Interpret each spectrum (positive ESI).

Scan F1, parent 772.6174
184.0611 Th, 100.0 (C8H10NO4+);
185.0129 Th, 11.9;
502.2931 Th, 2.5;
503.3024 Th, 4.1;
629.5257 Th, 2.9;
630.5482 Th, 17.0;
631.5297 Th, 24.2;
753.6146 Th, 2.1
ID: C44H87NO7P+; most likely C44H86NO7P as [M+H]+. No structure assigned. Class: Glycerophospholipids. This scan alone may not settle the call. tR 1291 s.

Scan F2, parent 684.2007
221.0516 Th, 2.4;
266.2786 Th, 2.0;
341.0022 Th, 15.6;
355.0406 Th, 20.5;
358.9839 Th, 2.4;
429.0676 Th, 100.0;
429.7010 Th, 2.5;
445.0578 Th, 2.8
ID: Likely siloxane background ion. This scan alone may not settle the call. tR 1295 s.

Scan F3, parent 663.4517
551.3279 Th, 10.8 (C34H48O4P+);
552.3338 Th, 13.2 (C34H49O4P+•);
607.4630 Th, 89.7;
608.3594 Th, 100.0
ID: Tentative composition C42H64O4P+. This scan alone may not settle the call. tR 1296 s.

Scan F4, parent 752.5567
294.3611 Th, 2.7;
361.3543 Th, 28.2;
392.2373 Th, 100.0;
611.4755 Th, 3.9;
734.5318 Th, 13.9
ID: Tentative composition C43H79NO7P+. This scan alone may not settle the call. tR 1298 s.

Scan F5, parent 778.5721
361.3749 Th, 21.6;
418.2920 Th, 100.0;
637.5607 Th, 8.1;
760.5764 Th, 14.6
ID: The ion is C45H81NO7P+. This scan alone may not settle the call. tR 1298 s.

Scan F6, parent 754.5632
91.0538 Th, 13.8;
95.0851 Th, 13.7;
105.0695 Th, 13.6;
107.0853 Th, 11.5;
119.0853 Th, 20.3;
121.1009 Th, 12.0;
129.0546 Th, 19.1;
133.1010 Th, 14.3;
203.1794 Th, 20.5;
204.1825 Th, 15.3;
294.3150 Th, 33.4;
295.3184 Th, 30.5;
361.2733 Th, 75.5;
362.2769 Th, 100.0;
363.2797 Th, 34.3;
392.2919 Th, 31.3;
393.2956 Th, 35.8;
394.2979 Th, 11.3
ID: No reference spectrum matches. Formula: undetermined. Fragments with one fitting formula: 133.1010 C10H13+, 129.0546 C6H9O3+, 121.1009 C9H13+, 119.0853 C9H11+, 107.0853 C8H11+, 105.0695 C8H9+, 95.0851 C7H11+, 91.0538 C7H7+. tR 1300 s.

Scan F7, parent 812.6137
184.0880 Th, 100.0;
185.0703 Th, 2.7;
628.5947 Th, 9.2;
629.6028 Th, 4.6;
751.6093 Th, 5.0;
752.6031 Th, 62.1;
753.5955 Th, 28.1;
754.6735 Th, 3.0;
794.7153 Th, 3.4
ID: Tentative composition C46H87NO8P+. This scan alone may not settle the call. tR 1303 s.

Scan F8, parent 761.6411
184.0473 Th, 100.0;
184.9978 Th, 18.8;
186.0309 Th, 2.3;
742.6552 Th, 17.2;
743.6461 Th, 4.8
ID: Tentative composition C43H88N2O6P+. The selected precursor is its M+2 isotope peak. tR 1309 s.

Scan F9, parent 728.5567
337.2907 Th, 26.6;
392.2582 Th, 100.0 (C26H34NO2+);
587.4886 Th, 2.2;
710.5073 Th, 12.3
ID: Tentatively the lipid PE 36:1 (C41H80NO8P, [M+H-H2O]+). This scan alone may not settle the call. tR 1312 s.

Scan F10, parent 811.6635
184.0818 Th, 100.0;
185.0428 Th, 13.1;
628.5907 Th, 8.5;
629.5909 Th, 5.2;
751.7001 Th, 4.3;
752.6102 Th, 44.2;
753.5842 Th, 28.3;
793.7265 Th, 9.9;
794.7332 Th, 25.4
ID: Tentative composition C47H92N2O6P+. tR 1314 s.

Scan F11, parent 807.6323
146.9818 Th, 12.9 (C2H5NaO4P+);
584.5768 Th, 2.6;
602.5878 Th, 2.3;
624.5685 Th, 100.0;
625.5721 Th, 20.9;
748.5616 Th, 34.3 (C42H80NNaO6P+);
749.5652 Th, 7.8;
807.6348 Th, 2.9 (precursor)
ID: Tentatively the lipid SM 40:2;O2 (C45H89N2O6P, [M+Na]+). tR 1327 s.

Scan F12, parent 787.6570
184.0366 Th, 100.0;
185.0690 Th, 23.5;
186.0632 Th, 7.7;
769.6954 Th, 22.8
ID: Tentatively the lipid SM 40:2;O2 (C45H89N2O6P, [M+H]+). The selected precursor is its M+2 isotope peak. tR 1329 s.

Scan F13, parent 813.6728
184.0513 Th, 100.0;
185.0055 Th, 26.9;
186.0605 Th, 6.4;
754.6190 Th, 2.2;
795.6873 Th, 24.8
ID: Tentatively the lipid SM 42:3;O2 (C47H91N2O6P, [M+H]+). The selected precursor is its M+2 isotope peak. tR 1332 s.

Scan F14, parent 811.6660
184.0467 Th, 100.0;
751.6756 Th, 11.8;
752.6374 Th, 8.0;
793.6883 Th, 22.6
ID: Tentative composition C47H92N2O6P+. This scan alone may not settle the call. tR 1335 s.

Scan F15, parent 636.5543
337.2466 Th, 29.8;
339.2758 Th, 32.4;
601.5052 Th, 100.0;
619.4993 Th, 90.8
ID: Tentative composition C39H74NO5+. This scan alone may not settle the call. tR 1335 s.

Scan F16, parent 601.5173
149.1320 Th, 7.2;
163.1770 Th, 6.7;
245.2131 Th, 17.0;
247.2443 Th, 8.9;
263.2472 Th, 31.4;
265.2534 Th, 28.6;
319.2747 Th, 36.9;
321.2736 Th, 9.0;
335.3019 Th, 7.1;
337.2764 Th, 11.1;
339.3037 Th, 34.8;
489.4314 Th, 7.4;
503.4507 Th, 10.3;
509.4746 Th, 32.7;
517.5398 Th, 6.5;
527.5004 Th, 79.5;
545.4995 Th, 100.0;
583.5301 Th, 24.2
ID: Tentative composition C39H69O4+. This scan alone may not settle the call. tR 1337 s.

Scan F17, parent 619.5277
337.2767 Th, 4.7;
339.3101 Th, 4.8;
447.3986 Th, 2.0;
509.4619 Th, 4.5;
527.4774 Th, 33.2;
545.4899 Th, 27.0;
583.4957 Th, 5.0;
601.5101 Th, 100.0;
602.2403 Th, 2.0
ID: The ion is C39H71O5+. This scan alone may not settle the call. tR 1340 s.

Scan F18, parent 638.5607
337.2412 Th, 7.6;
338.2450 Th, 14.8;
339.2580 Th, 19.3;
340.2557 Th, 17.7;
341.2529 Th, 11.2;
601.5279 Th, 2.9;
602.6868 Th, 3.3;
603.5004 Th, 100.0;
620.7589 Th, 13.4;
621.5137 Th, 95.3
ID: Tentative composition C39H74NO5+. The selected precursor is its M+2 isotope peak. tR 1340 s.

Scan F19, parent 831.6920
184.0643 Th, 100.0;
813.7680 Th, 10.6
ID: C47H96N2O7P+; most likely C47H95N2O7P as [M+H]+. No structure assigned. This scan alone may not settle the call. tR 1342 s.

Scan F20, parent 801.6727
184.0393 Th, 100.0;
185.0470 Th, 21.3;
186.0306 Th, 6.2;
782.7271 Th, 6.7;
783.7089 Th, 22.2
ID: Tentatively the lipid SM 41:2;O2 (C46H91N2O6P, [M+H]+). The selected precursor is its M+2 isotope peak. tR 1345 s.

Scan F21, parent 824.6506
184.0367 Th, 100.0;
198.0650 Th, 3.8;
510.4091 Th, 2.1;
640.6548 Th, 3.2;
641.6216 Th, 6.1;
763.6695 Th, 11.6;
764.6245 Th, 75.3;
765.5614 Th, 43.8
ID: The ion is C48H91NO7P+. This scan alone may not settle the call. tR 1347 s.

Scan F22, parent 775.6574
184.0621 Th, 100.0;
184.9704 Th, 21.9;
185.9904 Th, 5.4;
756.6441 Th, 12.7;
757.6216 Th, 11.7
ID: Tentative composition C44H90N2O6P+. The selected precursor is its M+2 isotope peak. tR 1348 s.

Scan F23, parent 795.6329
146.9819 Th, 15.5 (C2H5NaO4P+);
184.0735 Th, 2.5;
572.5765 Th, 2.8;
590.5881 Th, 2.5;
612.5690 Th, 100.0;
613.5728 Th, 34.7;
736.5614 Th, 44.7 (C41H80NNaO6P+);
737.5652 Th, 16.9;
795.6356 Th, 3.4 (precursor)
ID: C44H89N2NaO6P+; most likely C44H89N2O6P as [M+Na]+. No structure assigned. Class: Sphingolipids. tR 1349 s.

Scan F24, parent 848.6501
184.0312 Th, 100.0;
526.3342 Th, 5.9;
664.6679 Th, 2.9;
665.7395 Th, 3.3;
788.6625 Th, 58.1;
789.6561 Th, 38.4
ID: C50H91NO7P+; most likely C50H90NO7P as [M+H]+. No structure assigned. This scan alone may not settle the call. tR 1350 s.

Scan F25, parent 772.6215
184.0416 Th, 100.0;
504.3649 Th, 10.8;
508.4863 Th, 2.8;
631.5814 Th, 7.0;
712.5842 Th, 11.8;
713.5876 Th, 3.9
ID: Tentative composition C44H87NO7P+. This scan alone may not settle the call. Much of the strong signal is not assigned to this ion. tR 1350 s.

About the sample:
Species: Homo sapiens
Method: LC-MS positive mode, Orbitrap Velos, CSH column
Material: plasma
Extract: modified Folch chloroform/methanol
Dataset: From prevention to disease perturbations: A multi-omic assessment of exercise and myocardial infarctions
